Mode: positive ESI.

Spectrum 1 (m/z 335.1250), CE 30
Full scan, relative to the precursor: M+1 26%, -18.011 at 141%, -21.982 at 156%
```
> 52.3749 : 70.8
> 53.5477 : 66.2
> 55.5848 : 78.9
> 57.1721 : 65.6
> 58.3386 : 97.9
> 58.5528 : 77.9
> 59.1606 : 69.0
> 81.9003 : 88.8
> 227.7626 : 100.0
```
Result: Ion formula C19H20NaO4+; adduct and structure open. This ion alone may not settle the call. Much of the strong signal is not assigned to this ion. Elutes at 1.1 min.

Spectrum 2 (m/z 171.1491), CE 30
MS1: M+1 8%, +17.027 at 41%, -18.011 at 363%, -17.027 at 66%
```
> 53.0458 : 6.3
> 72.0451 : 35.1 C3H6NO+ loss of C6H13N
> 83.0862 : 16.0 C6H11+ loss of C3H8N2O
> 89.0715 : 67.1 C3H9N2O+ loss of C6H10
> 92.1006 : 16.4
> 92.1057 : 17.1
> 100.0761 : 14.8 C5H10NO+ loss of C4H9N
> 113.8707 : 6.9
> 128.1063 : 9.5
> 171.1493 : 100.0 C9H19N2O+ precursor
```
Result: [M+H]+ of C9H18N2O; best candidate, uncertain: 3-Cyclohexyl-1,1-dimethylurea, CN(C)C(=O)NC1CCCCC1. (p = 0.51). Elutes at 1.2 min.
Chance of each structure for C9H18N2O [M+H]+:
  3-Cyclohexyl-1,1-dimethylurea, CN(C)C(=O)NC1CCCCC1 (0.51)
  not listed (0.49)

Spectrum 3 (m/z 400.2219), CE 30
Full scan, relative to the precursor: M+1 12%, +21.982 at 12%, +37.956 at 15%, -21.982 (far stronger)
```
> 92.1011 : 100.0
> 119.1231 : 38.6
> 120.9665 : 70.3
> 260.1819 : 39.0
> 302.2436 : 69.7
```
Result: Tentative composition C18H36NNaO5P+. This scan alone may not settle the call. Much of the strong signal is not assigned to this ion. Elutes at 1.2 min.

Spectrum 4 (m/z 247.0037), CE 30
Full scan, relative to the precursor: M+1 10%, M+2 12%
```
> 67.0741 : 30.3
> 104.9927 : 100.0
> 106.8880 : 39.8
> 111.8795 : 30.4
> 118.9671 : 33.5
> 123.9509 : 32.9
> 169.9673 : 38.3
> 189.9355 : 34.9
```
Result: Likely inorganic or metal-containing ion. (p = 0.65). Elutes at 1.2 min.

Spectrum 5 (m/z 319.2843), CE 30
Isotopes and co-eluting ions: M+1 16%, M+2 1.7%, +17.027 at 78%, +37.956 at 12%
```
> 57.0707 : 28.6 C4H9+
> 71.0862 : 25.7 C5H11+
> 85.1019 : 18.6 C6H13+
> 89.0604 : 100.0
> 92.1015 : 14.6
> 133.0862 : 18.6
> 147.8582 : 12.1
> 249.7673 : 11.3
> 281.7618 : 11.4
> 294.0205 : 12.6
```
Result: Tentatively Triethylene Glycol Monododecyl Ether, CCCCCCCCCCCCOCCOCCOCCO or a related isomer (C18H38O4, [M+H]+). Likely class: Organooxygen compounds. (p = 0.67). Elutes at 1.2 min.
Chance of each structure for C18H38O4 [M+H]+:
  Triethylene Glycol Monododecyl Ether, CCCCCCCCCCCCOCCOCCOCCO (0.67)
  not listed (0.33)

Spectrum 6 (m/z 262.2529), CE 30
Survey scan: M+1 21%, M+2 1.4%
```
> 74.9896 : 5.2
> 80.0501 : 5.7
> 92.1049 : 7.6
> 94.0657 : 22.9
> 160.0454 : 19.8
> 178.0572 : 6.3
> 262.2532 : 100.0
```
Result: Ion formula C18H32N+; adduct and structure open. This scan alone may not settle the call. Elutes at 1.2 min.

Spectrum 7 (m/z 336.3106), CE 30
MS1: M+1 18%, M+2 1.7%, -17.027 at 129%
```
> 57.0707 : 40.0 C4H9+
> 71.0862 : 18.8 C5H11+
> 85.1020 : 34.3 C6H13+
> 89.0602 : 100.0
> 92.1033 : 39.0
> 133.0867 : 22.4
> 151.0965 : 60.9 C6H15O4+
> 284.2002 : 19.9
> 291.9615 : 17.1
> 314.6776 : 19.3
```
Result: Tentatively Triethylene Glycol Monododecyl Ether, CCCCCCCCCCCCOCCOCCOCCO or a related isomer (C18H38O4, [M+NH4]+). Likely class: Organooxygen compounds. (p = 0.66). Elutes at 1.2 min.
Chance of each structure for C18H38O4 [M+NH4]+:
  Triethylene Glycol Monododecyl Ether, CCCCCCCCCCCCOCCOCCOCCO (0.66)
  2-[2-[2-(10-methylundecoxy)ethoxy]ethoxy]ethanol, CC(C)CCCCCCCCCOCCOCCOCCO (0.03)
  not listed (0.31)

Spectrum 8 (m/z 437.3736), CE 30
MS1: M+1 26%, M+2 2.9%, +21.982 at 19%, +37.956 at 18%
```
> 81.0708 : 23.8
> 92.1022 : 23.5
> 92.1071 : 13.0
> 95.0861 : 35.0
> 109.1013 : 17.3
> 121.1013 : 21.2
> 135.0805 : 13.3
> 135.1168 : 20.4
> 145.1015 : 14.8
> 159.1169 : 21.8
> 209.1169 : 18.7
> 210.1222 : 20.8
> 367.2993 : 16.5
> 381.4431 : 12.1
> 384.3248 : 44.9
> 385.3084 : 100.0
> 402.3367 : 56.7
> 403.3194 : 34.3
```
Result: Not annotated. Elutes at 1.2 min.

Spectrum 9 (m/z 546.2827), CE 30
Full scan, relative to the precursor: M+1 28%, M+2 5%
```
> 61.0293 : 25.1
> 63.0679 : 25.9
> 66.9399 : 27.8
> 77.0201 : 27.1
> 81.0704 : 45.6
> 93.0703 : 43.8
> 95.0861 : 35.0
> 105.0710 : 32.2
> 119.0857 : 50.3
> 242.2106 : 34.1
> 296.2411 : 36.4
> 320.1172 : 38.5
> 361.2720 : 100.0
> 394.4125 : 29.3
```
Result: Tentative composition C26H45NO9P+. Elutes at 1.2 min.

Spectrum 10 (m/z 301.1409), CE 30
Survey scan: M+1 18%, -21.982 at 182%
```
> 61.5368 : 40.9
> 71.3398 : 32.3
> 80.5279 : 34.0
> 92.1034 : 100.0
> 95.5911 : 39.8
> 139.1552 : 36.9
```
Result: Ion formula C16H22NaO4+; adduct and structure open. This ion alone may not settle the call. Much of the strong signal is not assigned to this ion. Elutes at 1.2 min.

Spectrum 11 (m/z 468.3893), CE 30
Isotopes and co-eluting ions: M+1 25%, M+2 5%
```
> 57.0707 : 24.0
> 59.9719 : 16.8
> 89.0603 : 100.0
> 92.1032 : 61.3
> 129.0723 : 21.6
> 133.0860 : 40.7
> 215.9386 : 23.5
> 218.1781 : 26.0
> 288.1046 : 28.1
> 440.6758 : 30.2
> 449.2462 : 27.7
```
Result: Tentative composition C24H54NO7+. Much of the strong signal is not assigned to this ion. Elutes at 1.2 min.

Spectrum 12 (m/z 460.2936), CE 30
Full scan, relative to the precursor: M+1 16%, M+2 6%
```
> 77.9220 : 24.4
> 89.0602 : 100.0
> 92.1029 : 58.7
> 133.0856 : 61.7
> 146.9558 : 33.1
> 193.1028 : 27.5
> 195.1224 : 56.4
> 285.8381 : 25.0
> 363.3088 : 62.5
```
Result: Tentative composition C20H46NO8S+. This scan alone may not settle the call. Elutes at 1.3 min.

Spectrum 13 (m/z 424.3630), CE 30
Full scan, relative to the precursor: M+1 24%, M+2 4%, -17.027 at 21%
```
> 53.0678 : 16.4
> 57.0708 : 25.4 C4H9+
> 85.1016 : 25.1 C6H13+
> 89.0603 : 100.0
> 92.1014 : 34.3
> 133.0859 : 49.8
> 166.8966 : 19.0
> 336.3690 : 22.0
```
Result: Tentatively Laureth-5, CCCCCCCCCCCCOCCOCCOCCOCCOCCO or a related isomer (C22H46O6, [M+NH4]+). Likely class: Organooxygen compounds. (p = 0.70). Elutes at 1.3 min.
Chance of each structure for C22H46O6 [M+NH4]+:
  Laureth-5, CCCCCCCCCCCCOCCOCCOCCOCCOCCO (0.70)
  not listed (0.30)

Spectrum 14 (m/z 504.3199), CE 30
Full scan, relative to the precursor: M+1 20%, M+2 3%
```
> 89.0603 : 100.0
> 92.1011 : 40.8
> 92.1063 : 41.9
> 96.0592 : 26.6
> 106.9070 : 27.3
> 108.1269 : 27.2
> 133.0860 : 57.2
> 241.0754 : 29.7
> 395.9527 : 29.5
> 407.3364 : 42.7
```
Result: Ion formula C22H50NO9S+; adduct and structure open. This scan alone may not settle the call. Elutes at 1.3 min.

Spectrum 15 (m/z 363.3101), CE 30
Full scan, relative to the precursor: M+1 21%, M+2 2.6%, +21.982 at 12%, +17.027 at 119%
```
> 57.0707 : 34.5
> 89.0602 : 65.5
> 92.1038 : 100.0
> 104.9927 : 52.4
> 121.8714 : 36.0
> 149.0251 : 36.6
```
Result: Tentative composition C20H43O5+. Much of the strong signal is not assigned to this ion. Elutes at 1.3 min.

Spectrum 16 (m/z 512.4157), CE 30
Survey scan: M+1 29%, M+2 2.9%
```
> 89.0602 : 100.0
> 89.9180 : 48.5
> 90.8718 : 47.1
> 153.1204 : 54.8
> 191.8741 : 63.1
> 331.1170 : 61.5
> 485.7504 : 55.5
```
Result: Tentative composition C26H58NO8+. This scan alone may not settle the call. Much of the strong signal is not assigned to this ion. Elutes at 1.3 min.

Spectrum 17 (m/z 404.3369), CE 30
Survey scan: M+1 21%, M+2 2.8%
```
> 65.0610 : 21.6
> 69.0706 : 61.3 C5H9+
> 83.0865 : 22.5 C6H11+
> 89.0601 : 43.0
> 93.0699 : 22.5 C7H9+
> 107.0858 : 100.0 C8H11+
> 109.1015 : 30.5 C8H13+
> 121.1013 : 93.7 C9H13+
> 123.1169 : 31.2 C9H15+
> 135.1165 : 53.5 C10H15+
> 149.1328 : 40.2 C11H17+
> 151.0970 : 78.5 C6H15O4+
> 163.1478 : 77.1 C12H19+
> 219.2105 : 58.3 C16H27+
```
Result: Ion C22H46NO5+, likely [M+NH4]+ of C22H42O5; structure open. (p = 0.83). Elutes at 1.3 min.

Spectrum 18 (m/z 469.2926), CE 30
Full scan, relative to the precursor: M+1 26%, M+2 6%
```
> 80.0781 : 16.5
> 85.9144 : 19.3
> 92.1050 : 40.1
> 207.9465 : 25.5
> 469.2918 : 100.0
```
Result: Ion formula C24H46KO6+; adduct and structure open. This ion alone may not settle the call. Much of the strong signal is not assigned to this ion. Elutes at 1.3 min.

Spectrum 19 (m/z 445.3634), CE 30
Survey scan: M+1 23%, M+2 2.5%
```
> 58.0883 : 4.4
> 59.0612 : 100.0 C2H7N2+
> 86.8713 : 5.4
> 92.1012 : 8.0
> 92.1060 : 5.0
> 120.9090 : 4.7
> 166.9688 : 5.4
> 227.2627 : 5.1
```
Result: Tentative composition C24H49N2O5+. This ion alone may not settle the call. (p = 0.62). Elutes at 1.3 min.

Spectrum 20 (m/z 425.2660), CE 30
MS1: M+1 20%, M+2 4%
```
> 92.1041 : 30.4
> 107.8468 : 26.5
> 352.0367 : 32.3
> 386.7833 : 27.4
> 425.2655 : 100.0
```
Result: Ion formula C22H42KO5+; adduct and structure open. This ion alone may not settle the call. Much of the strong signal is not assigned to this ion. Elutes at 1.3 min.

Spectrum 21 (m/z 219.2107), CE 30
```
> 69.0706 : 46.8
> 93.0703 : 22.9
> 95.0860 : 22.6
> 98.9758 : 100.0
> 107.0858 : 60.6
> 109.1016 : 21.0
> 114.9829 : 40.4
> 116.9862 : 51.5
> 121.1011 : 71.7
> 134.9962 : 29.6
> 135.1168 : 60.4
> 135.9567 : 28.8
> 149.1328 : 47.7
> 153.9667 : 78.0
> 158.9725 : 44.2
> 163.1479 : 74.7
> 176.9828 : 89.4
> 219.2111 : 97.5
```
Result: Tentative composition C16H27+. The spectrum may be mixed. Elutes at 1.3 min.

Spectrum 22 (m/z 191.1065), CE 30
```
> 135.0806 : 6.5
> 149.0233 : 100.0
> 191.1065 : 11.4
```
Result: Ion formula C12H15O2+; adduct and structure open. This ion alone may not settle the call. Much of the strong signal is not assigned to this ion. The spectrum may be mixed. Elutes at 1.3 min.

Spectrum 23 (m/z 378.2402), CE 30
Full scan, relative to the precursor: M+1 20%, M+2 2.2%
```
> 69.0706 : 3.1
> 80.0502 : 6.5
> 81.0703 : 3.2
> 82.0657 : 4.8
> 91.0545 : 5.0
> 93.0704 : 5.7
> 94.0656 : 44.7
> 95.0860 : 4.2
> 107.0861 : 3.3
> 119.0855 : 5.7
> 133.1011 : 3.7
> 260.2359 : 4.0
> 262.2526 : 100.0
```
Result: Ion formula C18H37NO5P+; adduct and structure open. Elutes at 1.3 min.

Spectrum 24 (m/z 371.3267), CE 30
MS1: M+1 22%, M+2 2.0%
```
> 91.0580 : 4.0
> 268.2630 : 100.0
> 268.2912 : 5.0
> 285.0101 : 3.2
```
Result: Ion formula C21H43N2O3+; adduct and structure open. This scan alone may not settle the call. Elutes at 1.3 min.

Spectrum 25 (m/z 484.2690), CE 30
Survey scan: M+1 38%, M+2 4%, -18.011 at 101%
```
> 84.9725 : 13.3
> 90.0965 : 12.0
> 91.0548 : 17.8 C7H7+
> 98.9521 : 14.2
> 135.0805 : 42.4 C9H11O+
> 171.1731 : 13.7
> 209.1171 : 100.0 C12H17O3+
> 347.8526 : 12.9
> 458.3907 : 15.1
```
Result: Tentative composition C28H38NO6+. This ion alone may not settle the call. (p = 0.90). Elutes at 1.3 min.

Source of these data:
Sample origin: Homo sapiens
Mass spectrometer: Thermo Q Exactive Orbitrap
Sample: method: lipidomics, positive mode; extract: MeOH:MeCN:H2O (5:3:2); material: cultured CD34+-derived reticulocytes
Dataset: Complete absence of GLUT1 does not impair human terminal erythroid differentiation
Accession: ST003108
